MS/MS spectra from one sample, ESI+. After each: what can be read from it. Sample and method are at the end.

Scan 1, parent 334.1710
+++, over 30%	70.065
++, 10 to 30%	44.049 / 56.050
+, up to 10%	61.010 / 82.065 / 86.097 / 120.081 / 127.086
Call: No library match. No formula scored well. Low-mass fragments fit 70.065 C4H8N+, 56.050 C3H6N+, 44.049 C2H6N+. Retention time: 152 s.

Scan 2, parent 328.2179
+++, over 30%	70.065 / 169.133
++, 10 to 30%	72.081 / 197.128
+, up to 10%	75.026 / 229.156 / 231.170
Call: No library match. No formula scored well. Low-mass fragments fit 72.081 C4H10N+, 70.065 C4H8N+. Retention time: 153 s.

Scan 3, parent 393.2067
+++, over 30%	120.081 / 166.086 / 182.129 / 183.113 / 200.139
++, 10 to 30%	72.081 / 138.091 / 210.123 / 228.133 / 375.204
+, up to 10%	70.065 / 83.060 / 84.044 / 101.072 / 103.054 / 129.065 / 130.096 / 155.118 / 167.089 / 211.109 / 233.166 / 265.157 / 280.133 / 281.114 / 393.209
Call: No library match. No formula scored well. Low-mass fragments fit 155.118 C8H15N2O+, 120.081 C8H10N+, 83.060 C4H7N2+, 72.081 C4H10N+, 70.065 C4H8N+. Retention time: 153 s.

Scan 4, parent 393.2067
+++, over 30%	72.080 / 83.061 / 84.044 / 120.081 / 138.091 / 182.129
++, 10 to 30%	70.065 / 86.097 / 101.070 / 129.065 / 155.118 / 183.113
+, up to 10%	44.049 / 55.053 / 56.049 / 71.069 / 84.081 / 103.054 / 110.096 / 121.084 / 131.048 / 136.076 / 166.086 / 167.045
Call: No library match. No formula scored well. Low-mass fragments fit 120.081 C8H10N+, 110.096 C7H12N+, 103.054 C8H7+, 101.070 C4H9N2O+, 86.097 C5H12N+, 84.044 C4H6NO+, 83.061 C4H7N2+, 72.080 C4H10N+, 70.065 C4H8N+, 55.053 C4H7+. Retention time: 153 s.

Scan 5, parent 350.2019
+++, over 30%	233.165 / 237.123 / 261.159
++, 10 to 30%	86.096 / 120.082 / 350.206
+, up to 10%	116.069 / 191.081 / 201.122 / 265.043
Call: Best ion formula, uncertain: C16H29N3NaO4+. This ion alone may not settle the call. Retention time: 153 s.
Peak assignments: 86.096 C5H12N+ | 191.081 C10H11N2O2+ | 201.122 C9H17N2O3+ | 233.165 C14H21N2O+ | 261.159 C15H21N2O2+ (loss of CH8NNaO2) | 350.206 precursor

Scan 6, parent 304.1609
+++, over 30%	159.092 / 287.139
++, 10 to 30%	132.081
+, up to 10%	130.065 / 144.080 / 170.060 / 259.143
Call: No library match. No formula scored well. Retention time: 154 s.

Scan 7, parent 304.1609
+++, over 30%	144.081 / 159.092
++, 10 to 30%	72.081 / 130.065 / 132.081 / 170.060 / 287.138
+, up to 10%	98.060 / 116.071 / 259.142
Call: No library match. No formula scored well. Low-mass fragments fit 72.081 C4H10N+. Retention time: 154 s.

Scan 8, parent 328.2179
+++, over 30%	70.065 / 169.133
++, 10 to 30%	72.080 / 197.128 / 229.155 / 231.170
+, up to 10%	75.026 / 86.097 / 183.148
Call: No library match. No formula scored well. Low-mass fragments fit 72.080 C4H10N+, 70.065 C4H8N+. Retention time: 154 s.

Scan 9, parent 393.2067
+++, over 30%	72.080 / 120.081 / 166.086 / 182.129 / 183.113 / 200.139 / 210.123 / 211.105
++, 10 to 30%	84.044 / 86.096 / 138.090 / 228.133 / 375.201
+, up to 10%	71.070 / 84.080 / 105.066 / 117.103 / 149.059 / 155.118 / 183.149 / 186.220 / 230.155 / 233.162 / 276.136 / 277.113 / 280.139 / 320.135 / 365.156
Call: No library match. No formula scored well. Low-mass fragments fit 155.118 C8H15N2O+, 120.081 C8H10N+, 117.103 C5H13N2O+, 86.096 C5H12N+, 84.080 C5H10N+, 84.044 C4H6NO+, 72.080 C4H10N+. Retention time: 154 s.

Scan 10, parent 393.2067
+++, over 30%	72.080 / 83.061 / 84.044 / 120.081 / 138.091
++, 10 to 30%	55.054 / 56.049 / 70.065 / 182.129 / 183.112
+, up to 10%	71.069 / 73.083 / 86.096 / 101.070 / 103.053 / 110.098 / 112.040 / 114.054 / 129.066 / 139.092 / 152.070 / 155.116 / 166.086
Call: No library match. No formula scored well. Low-mass fragments fit 129.066 C5H9N2O2+, 120.081 C8H10N+, 114.054 C5H8NO2+, 101.070 C4H9N2O+, 86.096 C5H12N+, 84.044 C4H6NO+, 83.061 C4H7N2+, 72.080 C4H10N+, 70.065 C4H8N+, 56.049 C3H6N+, 55.054 C4H7+. Retention time: 154 s.

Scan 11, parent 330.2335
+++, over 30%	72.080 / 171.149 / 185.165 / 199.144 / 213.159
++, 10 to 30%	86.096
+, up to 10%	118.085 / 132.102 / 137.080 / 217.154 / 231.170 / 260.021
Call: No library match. No formula scored well. Low-mass fragments fit 171.149 C9H19N2O+, 86.096 C5H12N+, 72.080 C4H10N+. Retention time: 155 s.

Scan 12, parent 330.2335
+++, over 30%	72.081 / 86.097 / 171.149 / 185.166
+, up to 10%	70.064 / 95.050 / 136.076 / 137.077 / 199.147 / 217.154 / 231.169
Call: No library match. No formula scored well. Low-mass fragments fit 86.097 C5H12N+, 72.081 C4H10N+, 70.064 C4H8N+. Retention time: 155 s.

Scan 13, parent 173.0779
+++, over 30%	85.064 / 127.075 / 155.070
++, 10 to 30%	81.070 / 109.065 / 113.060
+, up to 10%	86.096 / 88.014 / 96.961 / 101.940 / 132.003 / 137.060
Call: Likely formula C8H12O4 ([M+H]+, ion C8H13O4+). Retention time: 155 s.
Peak assignments: 81.070 C6H9+ (loss of C2H4O4) | 85.064 C5H9O+ (loss of C3H4O3) | 109.065 C7H9O+ (loss of CH2O2 + H2O) | 113.060 C6H9O2+ (loss of C2H4O2) | 127.075 C7H11O2+ (loss of CH2O2) | 137.060 C8H9O2+ (loss of 2 H2O) | 155.070 C8H11O3+ (loss of H2O)

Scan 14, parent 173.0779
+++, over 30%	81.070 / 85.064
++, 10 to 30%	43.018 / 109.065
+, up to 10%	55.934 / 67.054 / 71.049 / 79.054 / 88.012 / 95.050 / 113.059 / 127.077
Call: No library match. Ranked ion formulas (unconfirmed): C9H11F2O+ 0.88; C6H14NaO4+ 0.12. Under C9H11F2O+: fragments: 109.065 C7H9O+, 95.050 C6H7O+, 85.064 C5H9O+, 81.070 C6H9+, 79.054 C6H7+, 71.049 C4H7O+, 67.054 C5H7+, 43.018 C2H3O+. Retention time: 155 s.

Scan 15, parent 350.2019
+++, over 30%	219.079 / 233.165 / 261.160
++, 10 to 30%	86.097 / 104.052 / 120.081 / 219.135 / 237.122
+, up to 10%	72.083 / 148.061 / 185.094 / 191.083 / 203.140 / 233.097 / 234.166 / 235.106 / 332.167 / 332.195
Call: Best ion formula, uncertain: C16H29N3NaO4+. This ion alone may not settle the call. Retention time: 155 s.
Peak assignments: 86.097 C5H12N+ | 120.081 C8H10N+ | 185.094 C11H14NaO+ | 203.140 C12H20NaO+ | 233.165 C14H21N2O+ | 261.160 C15H21N2O2+ (loss of CH8NNaO2)

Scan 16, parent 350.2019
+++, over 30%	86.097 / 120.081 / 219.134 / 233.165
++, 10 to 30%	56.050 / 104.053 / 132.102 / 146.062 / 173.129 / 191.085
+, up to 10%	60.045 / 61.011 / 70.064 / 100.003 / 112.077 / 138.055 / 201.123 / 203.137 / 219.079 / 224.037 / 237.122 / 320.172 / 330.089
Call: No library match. No formula scored well. Low-mass fragments fit 132.102 C6H14NO2+, 120.081 C8H10N+, 86.097 C5H12N+, 56.050 C3H6N+. Retention time: 155 s.

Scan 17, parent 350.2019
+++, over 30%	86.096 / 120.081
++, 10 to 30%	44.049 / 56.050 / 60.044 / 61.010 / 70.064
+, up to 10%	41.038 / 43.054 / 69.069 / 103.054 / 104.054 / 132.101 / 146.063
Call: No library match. No formula scored well. Low-mass fragments fit 120.081 C8H10N+, 103.054 C8H7+, 86.096 C5H12N+, 70.064 C4H8N+, 69.069 C5H9+, 60.044 C2H6NO+, 56.050 C3H6N+, 44.049 C2H6N+. Retention time: 156 s.

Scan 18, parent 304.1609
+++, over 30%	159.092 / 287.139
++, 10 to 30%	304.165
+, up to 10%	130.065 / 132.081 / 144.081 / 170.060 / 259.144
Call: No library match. No formula scored well. Retention time: 156 s.

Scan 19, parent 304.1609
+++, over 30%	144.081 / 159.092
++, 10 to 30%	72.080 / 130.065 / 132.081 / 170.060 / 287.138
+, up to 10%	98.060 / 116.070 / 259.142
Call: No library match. No formula scored well. Low-mass fragments fit 116.070 C5H10NO2+, 72.080 C4H10N+. Retention time: 156 s.

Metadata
Source: Penicillium atrosanguineum
MS platform: 6545 Q-TOF LC/MS
Preparation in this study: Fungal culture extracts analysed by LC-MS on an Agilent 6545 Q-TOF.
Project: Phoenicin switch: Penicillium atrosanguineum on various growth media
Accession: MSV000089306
